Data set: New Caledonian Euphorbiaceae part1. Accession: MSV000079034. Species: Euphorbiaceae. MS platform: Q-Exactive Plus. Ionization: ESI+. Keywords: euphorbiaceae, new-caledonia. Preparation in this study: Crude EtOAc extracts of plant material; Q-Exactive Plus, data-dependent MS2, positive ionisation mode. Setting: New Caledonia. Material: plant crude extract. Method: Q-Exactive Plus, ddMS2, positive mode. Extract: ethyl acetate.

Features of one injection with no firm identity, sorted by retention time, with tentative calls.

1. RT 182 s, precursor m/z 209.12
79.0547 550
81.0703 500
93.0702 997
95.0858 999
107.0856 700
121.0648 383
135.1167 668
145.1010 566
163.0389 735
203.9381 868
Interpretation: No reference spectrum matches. Formula: undetermined.

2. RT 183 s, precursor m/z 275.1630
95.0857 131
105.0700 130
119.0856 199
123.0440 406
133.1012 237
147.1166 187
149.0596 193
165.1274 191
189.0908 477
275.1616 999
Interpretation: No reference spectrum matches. Formula: undetermined. Fragments with one fitting formula: 147.1166 C11H15+, 133.1012 C10H13+, 119.0856 C9H11+, 105.0700 C8H9+, 95.0857 C7H11+.

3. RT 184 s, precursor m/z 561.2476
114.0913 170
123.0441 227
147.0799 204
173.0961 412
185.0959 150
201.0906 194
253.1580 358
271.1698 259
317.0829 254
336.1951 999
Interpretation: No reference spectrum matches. Formula: undetermined. Fragments with one fitting formula: 123.0441 C7H7O2+, 114.0913 C6H12NO+.

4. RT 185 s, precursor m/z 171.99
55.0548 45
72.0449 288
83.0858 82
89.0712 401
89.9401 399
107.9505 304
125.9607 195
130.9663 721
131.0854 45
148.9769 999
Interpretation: Likely inorganic or metal-containing ion.

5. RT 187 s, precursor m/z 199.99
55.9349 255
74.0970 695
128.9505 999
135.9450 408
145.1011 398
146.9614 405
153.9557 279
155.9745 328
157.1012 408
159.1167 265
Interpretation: Likely iron adduct ion: FeC4H13O3Cl+.

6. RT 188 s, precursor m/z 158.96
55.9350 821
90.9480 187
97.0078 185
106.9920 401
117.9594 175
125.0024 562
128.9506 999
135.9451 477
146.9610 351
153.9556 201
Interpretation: Likely inorganic or metal-containing ion.

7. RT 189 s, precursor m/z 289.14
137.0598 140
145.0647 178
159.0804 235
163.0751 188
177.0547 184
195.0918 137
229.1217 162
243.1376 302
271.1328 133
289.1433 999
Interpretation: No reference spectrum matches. Formula: undetermined.

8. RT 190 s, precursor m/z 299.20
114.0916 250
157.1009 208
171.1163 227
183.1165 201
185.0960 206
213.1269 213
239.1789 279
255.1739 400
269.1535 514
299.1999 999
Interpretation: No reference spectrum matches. Formula: undetermined. Fragments with one fitting formula: 171.1163 C13H15+, 157.1009 C12H13+.

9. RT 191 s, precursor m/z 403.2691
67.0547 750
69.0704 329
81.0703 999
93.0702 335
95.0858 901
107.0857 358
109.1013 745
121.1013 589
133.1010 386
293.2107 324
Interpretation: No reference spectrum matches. Formula: undetermined. Fragments with one fitting formula: 133.1010 C10H13+, 109.1013 C8H13+, 107.0857 C8H11+, 95.0858 C7H11+, 93.0702 C7H9+, 81.0703 C6H9+, 69.0704 C5H9+, 67.0547 C5H7+.

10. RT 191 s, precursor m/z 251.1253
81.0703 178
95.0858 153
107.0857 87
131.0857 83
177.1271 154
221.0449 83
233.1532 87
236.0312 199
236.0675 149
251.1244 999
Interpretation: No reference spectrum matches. Formula: undetermined. Fragments with one fitting formula: 107.0857 C8H11+, 95.0858 C7H11+, 81.0703 C6H9+.

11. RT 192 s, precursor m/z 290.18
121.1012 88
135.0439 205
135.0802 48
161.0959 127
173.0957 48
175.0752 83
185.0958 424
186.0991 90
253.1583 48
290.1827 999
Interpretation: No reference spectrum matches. Formula: undetermined.

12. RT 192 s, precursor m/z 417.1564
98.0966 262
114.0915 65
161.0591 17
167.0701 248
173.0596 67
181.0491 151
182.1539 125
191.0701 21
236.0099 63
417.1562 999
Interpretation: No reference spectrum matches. Formula: undetermined. Fragments with one fitting formula: 114.0915 C6H12NO+, 98.0966 C6H12N+.

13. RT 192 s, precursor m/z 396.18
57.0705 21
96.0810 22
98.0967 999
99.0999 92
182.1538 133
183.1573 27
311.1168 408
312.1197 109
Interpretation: [M+H]+ of C18H26N4O4S; best candidate, uncertain: CC(C)CC(=O)N1CCCC(COc2cccc3c2C(N)=NS(=O)(=O)N3)C1. The selected precursor is its M+1 isotope peak.

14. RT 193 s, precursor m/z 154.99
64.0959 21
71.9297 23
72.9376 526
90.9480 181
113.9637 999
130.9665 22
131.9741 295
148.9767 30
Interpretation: Likely inorganic or metal-containing ion.

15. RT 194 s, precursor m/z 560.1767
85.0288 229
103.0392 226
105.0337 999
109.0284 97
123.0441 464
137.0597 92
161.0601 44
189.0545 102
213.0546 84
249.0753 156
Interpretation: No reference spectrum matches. Formula: undetermined. Fragments with one fitting formula: 123.0441 C7H7O2+, 109.0284 C6H5O2+, 103.0392 C4H7O3+, 85.0288 C4H5O2+.

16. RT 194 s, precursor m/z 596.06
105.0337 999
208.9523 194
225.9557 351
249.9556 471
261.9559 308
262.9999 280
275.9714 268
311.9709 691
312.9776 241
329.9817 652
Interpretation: Likely inorganic or metal-containing ion.

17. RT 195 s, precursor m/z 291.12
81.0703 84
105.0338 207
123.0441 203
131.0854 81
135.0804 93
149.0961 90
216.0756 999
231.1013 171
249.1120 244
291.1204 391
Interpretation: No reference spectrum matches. Formula: undetermined. Fragments with one fitting formula: 131.0854 C10H11+, 123.0441 C7H7O2+, 81.0703 C6H9+.

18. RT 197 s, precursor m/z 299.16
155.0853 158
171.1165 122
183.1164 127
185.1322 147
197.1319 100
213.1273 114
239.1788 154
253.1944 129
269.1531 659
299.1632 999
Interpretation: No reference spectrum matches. Formula: undetermined. Fragments with one fitting formula: 171.1165 C13H15+.

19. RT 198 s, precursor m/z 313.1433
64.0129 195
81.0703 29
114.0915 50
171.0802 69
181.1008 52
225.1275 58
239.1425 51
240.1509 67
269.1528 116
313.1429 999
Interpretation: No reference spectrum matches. Formula: undetermined. Fragments with one fitting formula: 114.0915 C6H12NO+, 81.0703 C6H9+.

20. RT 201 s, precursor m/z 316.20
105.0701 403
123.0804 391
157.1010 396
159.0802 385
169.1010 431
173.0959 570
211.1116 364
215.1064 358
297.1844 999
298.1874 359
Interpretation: The ion is C20H27O3+. The selected precursor is its M+1 isotope peak.

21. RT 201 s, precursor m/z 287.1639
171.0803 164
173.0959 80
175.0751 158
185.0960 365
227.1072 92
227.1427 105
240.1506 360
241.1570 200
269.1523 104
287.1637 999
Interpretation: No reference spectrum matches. Formula: undetermined.

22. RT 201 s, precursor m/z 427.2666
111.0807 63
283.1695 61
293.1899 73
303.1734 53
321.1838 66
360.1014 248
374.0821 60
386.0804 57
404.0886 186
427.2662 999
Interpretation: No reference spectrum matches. Formula: undetermined. Fragments with one fitting formula: 111.0807 C7H11O+.

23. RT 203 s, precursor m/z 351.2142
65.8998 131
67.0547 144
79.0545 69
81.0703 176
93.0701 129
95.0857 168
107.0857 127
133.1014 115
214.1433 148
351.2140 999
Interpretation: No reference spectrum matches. Formula: undetermined. Fragments with one fitting formula: 133.1014 C10H13+, 107.0857 C8H11+, 95.0857 C7H11+, 93.0701 C7H9+, 81.0703 C6H9+, 79.0545 C6H7+, 67.0547 C5H7+.

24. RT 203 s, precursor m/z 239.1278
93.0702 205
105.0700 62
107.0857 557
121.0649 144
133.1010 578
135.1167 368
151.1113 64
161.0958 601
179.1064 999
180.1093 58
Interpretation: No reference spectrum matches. Formula: undetermined. Fragments with one fitting formula: 135.1167 C10H15+, 133.1010 C10H13+, 121.0649 C8H9O+, 107.0857 C8H11+, 105.0700 C8H9+, 93.0702 C7H9+.

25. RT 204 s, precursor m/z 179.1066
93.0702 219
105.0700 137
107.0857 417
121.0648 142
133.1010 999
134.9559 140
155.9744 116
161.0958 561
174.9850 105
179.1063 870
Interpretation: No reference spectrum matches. Formula: undetermined. Fragments with one fitting formula: 133.1010 C10H13+, 121.0648 C8H9O+, 107.0857 C8H11+, 105.0700 C8H9+, 93.0702 C7H9+.

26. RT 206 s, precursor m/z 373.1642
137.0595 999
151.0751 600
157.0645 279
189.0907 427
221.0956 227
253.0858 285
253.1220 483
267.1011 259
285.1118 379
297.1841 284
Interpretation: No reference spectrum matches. Formula: undetermined.

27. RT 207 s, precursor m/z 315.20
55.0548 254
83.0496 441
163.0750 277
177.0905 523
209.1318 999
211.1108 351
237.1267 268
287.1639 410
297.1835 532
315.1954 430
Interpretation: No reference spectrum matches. Formula: undetermined. Fragments with one fitting formula: 83.0496 C5H7O+, 55.0548 C4H7+.

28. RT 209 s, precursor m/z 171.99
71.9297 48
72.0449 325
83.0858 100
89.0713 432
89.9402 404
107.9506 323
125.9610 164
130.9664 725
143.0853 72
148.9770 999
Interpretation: Likely inorganic or metal-containing ion.

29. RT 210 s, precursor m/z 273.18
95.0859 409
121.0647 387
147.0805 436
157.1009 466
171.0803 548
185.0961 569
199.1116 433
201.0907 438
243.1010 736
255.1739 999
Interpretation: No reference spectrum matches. Formula: undetermined. Fragments with one fitting formula: 95.0859 C7H11+.

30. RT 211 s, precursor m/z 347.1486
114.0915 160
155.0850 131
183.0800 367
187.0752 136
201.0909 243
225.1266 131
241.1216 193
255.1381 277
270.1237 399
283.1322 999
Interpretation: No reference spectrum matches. Formula: undetermined. Fragments with one fitting formula: 155.0850 C12H11+, 114.0915 C6H12NO+.
